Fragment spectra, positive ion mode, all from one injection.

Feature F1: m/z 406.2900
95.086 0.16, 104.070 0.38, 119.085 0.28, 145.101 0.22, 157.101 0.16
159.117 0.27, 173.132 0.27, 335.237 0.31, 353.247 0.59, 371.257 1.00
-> By mass alone: 173.132 C13H17+, 159.117 C12H15+, 157.101 C12H13+, 145.101 C11H13+, 119.085 C9H11+, 104.070 C4H10NO2+, 95.086 C7H11+. tR 4.2 min.

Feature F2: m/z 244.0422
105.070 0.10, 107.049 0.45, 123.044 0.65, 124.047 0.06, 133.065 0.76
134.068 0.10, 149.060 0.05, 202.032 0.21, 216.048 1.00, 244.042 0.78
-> Ion formula probably C13H10NO2S+. Estimated probability 0.78. tR 4.2 min.
Fragment ions: 107.049 C7H7O+ loss of C6H3NOS; 123.044 C7H7O2+ loss of C6H3NS; 202.032 C11H8NOS+ loss of C2H2O; 216.048 C12H10NOS+ loss of CO; 244.042 C13H10NO2S+ (precursor)

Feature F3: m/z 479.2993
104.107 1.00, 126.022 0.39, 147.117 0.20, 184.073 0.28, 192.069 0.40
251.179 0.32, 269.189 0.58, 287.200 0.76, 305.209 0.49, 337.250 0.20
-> C27H43O7+; most likely C27H42O7 as [M+H]+. No structure assigned. Class: Steroids and steroid derivatives. Estimated probability 0.88. tR 4.2 min.
Fragment ions: 147.117 C11H15+; 184.073 C9H12O4+•; 251.179 C19H23+; 269.189 C19H25O+; 287.200 C19H27O2+ loss of C8H16O5; 305.209 C19H29O3+ loss of C8H14O4

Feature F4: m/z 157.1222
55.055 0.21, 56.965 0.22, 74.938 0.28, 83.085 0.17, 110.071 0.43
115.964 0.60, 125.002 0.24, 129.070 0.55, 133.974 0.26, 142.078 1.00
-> Ion formula probably C9H17O2+. Some main peaks are unassigned, so the spectrum may be mixed. tR 4.1 min.

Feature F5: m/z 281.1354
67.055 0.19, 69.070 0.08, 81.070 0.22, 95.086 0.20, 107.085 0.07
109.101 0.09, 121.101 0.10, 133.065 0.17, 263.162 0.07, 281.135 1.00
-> By mass alone: 121.101 C9H13+, 109.101 C8H13+, 107.085 C8H11+, 95.086 C7H11+, 81.070 C6H9+, 69.070 C5H9+, 67.055 C5H7+. tR 4.2 min.

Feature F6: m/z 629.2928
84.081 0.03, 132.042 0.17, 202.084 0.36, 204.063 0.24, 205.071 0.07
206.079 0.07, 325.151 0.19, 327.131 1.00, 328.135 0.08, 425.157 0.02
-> C33H42N4NaO7+; most likely C33H42N4O7 as [M+Na]+. No structure assigned. Class: Tetrapyrroles and derivatives. Estimated probability 0.72. tR 4.2 min.
Fragment ions: 132.042 C6H7NNaO+; 202.084 C10H13NNaO2+; 204.063 C9H11NNaO3+

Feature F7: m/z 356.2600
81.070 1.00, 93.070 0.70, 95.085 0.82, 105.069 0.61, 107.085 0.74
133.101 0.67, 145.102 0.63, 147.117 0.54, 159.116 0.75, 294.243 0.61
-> By mass alone: 159.116 C12H15+, 147.117 C11H15+, 145.102 C11H13+, 133.101 C10H13+, 107.085 C8H11+, 105.069 C8H9+, 95.085 C7H11+, 93.070 C7H9+, 81.070 C6H9+. Candidate ion formulas, none certain: C20H38NO2S+ (score 0.43, explains 91%). tR 4.2 min.

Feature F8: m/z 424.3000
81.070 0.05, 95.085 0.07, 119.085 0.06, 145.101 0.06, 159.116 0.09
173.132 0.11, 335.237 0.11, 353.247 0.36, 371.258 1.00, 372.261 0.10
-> By mass alone: 173.132 C13H17+, 159.116 C12H15+, 145.101 C11H13+, 119.085 C9H11+, 95.085 C7H11+, 81.070 C6H9+. tR 4.2 min.

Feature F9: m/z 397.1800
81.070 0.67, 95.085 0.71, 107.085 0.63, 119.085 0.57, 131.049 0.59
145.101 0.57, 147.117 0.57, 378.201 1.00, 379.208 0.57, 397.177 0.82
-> By mass alone: 147.117 C11H15+, 145.101 C11H13+, 119.085 C9H11+, 107.085 C8H11+, 95.085 C7H11+, 81.070 C6H9+. tR 4.1 min.

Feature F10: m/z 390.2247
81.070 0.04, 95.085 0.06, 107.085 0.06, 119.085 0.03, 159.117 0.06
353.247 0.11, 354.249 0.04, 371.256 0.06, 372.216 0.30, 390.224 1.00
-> Ion formula probably C20H33NNaO5+. Estimated probability 0.51. tR 4.2 min.
Fragment ions: 81.070 C6H9+; 95.085 C7H11+; 107.085 C8H11+; 119.085 C9H11+; 159.117 C12H15+; 372.216 C20H31NNaO4+ loss of H2O; 390.224 C20H33NNaO5+ (precursor)

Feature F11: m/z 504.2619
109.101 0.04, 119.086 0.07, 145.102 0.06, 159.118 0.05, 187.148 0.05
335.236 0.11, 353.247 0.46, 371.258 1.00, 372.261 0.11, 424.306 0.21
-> Ion formula probably C24H42NO8S+. Some main peaks are unassigned, so the spectrum may be mixed. tR 4.2 min.

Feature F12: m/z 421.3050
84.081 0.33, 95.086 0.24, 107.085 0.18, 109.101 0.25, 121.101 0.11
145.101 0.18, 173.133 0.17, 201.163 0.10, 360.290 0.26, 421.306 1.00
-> Ion formula probably C24H41N2O4+. Estimated probability 0.78. tR 4.2 min.
Fragment ions: 84.081 C5H10N+; 95.086 C7H11+; 107.085 C8H11+; 109.101 C8H13+; 121.101 C9H13+; 145.101 C11H13+; 173.133 C13H17+; 201.163 C15H21+; 360.290 C23H38NO2+ loss of CH3NO2; 421.306 C24H41N2O4+ (precursor)

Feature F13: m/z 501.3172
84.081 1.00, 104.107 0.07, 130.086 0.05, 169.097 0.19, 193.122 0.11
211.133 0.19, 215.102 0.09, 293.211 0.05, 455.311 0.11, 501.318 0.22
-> Candidate ion formulas, none certain: C25H45N2O8+ (score 0.77, explains 95%). Top candidate: [M+H]+ of C25H44N2O8. Assuming C25H45N2O8+: peaks explained: 455.311 C24H43N2O6+, 293.211 C18H29O3+, 215.102 C9H15N2O4+, 211.133 C12H19O3+, 193.122 C12H17O2+, 169.097 C8H13N2O2+, 130.086 C6H12NO2+, 104.107 C5H14NO+, 84.081 C5H10N+. tR 4.1 min.

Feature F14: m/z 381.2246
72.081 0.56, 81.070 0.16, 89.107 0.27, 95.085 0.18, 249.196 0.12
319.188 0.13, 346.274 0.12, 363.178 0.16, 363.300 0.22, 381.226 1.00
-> Ion formula probably C19H34NaO6+. tR 4.1 min.

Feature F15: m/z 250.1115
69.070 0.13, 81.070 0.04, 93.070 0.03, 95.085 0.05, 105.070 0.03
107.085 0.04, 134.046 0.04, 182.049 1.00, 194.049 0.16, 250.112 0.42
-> Tentatively N-(3-methylbut-2-enyl)-2-methylsulfanyl-7H-purin-6-amine, CSc1nc(NCC=C(C)C)c2[nH]cnc2n1 (C11H15N5S, [M+H]+). Estimated probability 0.60. tR 4.2 min.
Fragment ions: 69.070 C5H9+ loss of C6H7N5S; 81.070 C6H9+ loss of C5H7N5S; 95.085 C7H11+ loss of C4H5N5S; 134.046 C5H4N5+ loss of C6H12S; 182.049 C6H8N5S+ loss of C5H8; 194.049 C7H8N5S+ loss of C4H8; 250.112 C11H16N5S+ (precursor)
Candidates for C11H15N5S [M+H]+, with the chance of each: N-(3-methylbut-2-enyl)-2-methylsulfanyl-7H-purin-6-amine, CSc1nc(NCC=C(C)C)c2[nH]cnc2n1 (60%); none of these (40%)

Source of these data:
Sample origin: Mus musculus
Acquired on: Q Exactive
Preparation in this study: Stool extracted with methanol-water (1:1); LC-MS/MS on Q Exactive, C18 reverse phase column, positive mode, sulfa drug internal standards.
Material: stool
Latitude and longitude as deposited: 42.06 N, 87.67 W
Extract: methanol-water (1:1)
Strain: C57BL/6N
Treatment: MV
Time: post stress
Sleep: ad libitum
Method: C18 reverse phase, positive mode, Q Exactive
Study: ONR Primary - Stool
